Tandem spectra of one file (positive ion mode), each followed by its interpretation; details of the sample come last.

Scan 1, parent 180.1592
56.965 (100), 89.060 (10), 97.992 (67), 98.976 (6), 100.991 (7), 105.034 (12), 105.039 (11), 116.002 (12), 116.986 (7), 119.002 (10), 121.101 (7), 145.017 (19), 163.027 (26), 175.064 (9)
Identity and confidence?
No confident match or formula. Observed at 1729 s.

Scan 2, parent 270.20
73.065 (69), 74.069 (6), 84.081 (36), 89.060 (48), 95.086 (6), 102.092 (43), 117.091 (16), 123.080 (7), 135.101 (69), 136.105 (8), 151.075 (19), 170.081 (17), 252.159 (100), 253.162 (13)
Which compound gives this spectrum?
Low-mass fragments fit 95.086 C7H11+. Observed at 1709 s.

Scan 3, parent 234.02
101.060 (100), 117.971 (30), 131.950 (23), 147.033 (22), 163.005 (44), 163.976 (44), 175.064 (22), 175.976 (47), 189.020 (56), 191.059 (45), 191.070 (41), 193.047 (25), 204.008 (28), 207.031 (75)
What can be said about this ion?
Probably not a sample metabolite as such: iron adduct ion, FeC7H14O5+. Confidence 0.82. Observed at 1715 s.

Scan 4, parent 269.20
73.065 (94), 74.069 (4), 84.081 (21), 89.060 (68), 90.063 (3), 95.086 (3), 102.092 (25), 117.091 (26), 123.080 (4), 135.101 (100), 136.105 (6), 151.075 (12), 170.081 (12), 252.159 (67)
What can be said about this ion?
Possibly a dimer of the ion at 135.101. Observed at 1722 s.

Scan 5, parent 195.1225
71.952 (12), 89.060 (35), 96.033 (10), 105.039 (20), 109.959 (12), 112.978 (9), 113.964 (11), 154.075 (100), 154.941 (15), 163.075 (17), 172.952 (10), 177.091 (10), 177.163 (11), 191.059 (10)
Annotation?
Low-mass fragments fit 89.060 C4H9O2+. Often a marker: 89.060 (polyethylene glycol unit); isomers are possible. Observed at 1693 s.

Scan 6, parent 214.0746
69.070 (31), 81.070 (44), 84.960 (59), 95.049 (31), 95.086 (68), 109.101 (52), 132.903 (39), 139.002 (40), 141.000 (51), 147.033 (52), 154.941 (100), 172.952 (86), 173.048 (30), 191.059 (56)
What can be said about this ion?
Low-mass fragments fit 109.101 C8H13+, 95.086 C7H11+, 95.049 C6H7O+. Observed at 1689 s.

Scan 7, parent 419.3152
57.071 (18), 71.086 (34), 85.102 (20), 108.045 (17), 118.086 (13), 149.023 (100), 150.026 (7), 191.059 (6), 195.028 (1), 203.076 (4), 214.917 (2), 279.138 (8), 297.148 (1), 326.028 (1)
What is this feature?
Low-mass fragments fit 118.086 C5H12NO2+, 108.045 C6H6NO+. Observed at 1714 s.

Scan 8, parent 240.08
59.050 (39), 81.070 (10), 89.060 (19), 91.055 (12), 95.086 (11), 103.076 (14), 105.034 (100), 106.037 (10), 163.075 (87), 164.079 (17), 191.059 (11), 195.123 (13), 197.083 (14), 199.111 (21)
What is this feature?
Low-mass fragments fit 95.086 C7H11+, 91.055 C7H7+. Observed at 1688 s.

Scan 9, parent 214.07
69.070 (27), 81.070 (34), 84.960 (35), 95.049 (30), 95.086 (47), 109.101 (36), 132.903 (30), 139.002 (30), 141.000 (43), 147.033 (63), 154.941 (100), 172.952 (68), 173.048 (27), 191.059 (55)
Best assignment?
Low-mass fragments fit 95.049 C6H7O+. Observed at 1710 s.

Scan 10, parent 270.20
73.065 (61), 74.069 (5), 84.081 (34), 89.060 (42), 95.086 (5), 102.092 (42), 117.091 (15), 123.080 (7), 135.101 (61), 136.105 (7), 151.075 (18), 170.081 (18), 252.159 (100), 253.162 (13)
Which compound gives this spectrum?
Low-mass fragments fit 95.086 C7H11+. Observed at 1731 s.

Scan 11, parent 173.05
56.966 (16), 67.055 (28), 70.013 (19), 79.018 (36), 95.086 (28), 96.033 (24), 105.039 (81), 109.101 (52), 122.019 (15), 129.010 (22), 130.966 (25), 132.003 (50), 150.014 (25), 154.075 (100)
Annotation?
Low-mass fragments fit 95.086 C7H11+. Observed at 1704 s.

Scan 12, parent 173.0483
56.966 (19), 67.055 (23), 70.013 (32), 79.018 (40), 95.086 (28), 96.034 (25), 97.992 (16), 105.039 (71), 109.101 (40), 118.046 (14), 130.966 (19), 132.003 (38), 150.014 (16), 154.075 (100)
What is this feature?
Not annotated. Observed at 1725 s.

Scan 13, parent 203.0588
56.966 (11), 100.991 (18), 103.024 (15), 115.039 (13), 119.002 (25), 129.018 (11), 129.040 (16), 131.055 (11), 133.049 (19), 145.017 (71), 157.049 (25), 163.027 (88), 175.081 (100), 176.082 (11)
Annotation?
No annotation. Observed at 1694 s.

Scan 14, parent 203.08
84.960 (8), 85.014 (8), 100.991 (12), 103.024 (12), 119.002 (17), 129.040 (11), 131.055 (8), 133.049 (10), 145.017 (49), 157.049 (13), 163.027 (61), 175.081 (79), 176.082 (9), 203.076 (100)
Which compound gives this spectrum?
Low-mass fragments fit 157.049 C7H9O4+, 133.049 C5H9O4+. Observed at 1726 s.

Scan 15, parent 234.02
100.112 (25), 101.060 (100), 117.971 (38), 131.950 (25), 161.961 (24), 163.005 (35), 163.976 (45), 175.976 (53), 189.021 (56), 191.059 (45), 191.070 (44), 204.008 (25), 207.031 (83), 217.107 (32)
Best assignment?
Probably not a sample metabolite as such: iron adduct ion, FeC7H14O5+. Confidence 0.82. Observed at 1693 s.

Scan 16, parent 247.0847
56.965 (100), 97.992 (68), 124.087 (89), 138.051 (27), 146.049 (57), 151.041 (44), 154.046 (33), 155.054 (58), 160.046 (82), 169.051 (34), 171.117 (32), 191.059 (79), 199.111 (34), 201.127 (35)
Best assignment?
Low-mass fragments fit 169.051 C9H5N4+, 124.087 C6H10N3+. Observed at 1701 s.

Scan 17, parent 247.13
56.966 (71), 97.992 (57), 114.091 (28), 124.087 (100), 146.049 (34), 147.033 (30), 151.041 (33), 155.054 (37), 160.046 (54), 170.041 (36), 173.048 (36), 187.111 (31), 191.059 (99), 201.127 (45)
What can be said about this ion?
Low-mass fragments fit 124.087 C6H10N3+, 114.091 C6H12NO+. Observed at 1713 s.

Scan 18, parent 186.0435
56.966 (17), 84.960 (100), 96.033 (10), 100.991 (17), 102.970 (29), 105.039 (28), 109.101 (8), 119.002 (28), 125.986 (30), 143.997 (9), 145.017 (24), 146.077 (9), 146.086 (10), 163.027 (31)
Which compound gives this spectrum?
Unknown. Observed at 1723 s.

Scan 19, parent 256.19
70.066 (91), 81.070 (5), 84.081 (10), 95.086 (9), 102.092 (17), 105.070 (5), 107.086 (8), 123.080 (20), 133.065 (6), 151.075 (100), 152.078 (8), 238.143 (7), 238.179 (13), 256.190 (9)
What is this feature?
Low-mass fragments fit 123.080 C8H11O+, 107.086 C8H11+, 102.092 C5H12NO+, 95.086 C7H11+. Observed at 1703 s.

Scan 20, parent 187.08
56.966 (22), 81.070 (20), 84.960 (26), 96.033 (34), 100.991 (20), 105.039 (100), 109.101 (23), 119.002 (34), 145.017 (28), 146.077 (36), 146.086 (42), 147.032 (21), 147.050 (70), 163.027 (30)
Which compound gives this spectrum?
Low-mass fragments fit 109.101 C8H13+. Observed at 1724 s.

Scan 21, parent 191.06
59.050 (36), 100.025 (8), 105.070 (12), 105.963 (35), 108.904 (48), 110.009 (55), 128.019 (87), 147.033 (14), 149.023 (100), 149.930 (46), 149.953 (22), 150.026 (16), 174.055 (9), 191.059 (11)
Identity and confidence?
Unassigned. Observed at 1712 s.

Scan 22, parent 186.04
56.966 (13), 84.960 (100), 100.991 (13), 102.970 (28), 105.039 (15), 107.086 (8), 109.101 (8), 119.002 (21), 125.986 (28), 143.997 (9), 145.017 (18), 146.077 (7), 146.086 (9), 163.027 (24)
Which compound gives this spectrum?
Unknown. Observed at 1702 s.

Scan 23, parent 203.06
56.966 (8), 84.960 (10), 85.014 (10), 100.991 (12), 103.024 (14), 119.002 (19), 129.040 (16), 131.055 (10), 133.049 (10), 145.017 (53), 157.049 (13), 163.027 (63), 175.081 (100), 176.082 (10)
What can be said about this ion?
Unknown. Observed at 1715 s.

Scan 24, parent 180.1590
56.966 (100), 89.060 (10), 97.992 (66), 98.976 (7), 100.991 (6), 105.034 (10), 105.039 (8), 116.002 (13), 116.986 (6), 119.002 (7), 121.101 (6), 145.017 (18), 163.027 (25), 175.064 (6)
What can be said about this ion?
No confident match or formula. Observed at 1708 s.

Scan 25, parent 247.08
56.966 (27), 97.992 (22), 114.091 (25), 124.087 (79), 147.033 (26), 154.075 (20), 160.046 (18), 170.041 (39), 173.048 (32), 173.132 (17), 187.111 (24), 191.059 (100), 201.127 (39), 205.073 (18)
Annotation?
Low-mass fragments fit 124.087 C6H10N3+. Observed at 1721 s.

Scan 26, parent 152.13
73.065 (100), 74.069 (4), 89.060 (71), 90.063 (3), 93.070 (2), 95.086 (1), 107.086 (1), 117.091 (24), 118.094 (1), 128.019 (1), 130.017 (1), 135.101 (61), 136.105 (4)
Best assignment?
No annotation. Observed at 1725 s.

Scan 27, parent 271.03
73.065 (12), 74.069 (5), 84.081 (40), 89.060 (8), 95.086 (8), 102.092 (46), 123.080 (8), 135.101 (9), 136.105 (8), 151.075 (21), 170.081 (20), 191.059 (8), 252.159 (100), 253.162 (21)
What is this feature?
Unassigned. Observed at 1725 s.

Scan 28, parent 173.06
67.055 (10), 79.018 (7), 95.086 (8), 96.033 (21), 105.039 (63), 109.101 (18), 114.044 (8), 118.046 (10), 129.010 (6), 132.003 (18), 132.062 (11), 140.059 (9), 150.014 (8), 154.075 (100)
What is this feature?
Low-mass fragments fit 95.086 C7H11+. Observed at 1707 s.

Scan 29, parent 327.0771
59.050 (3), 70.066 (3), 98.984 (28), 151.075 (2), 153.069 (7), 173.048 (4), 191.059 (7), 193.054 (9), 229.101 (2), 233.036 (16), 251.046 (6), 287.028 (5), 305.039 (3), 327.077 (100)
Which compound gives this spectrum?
Unassigned. Observed at 1704 s.

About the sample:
Organism or sample type: Aspergillus wentii
MS platform: Q Exactive
Title: FAC-MS A terreus
Accession: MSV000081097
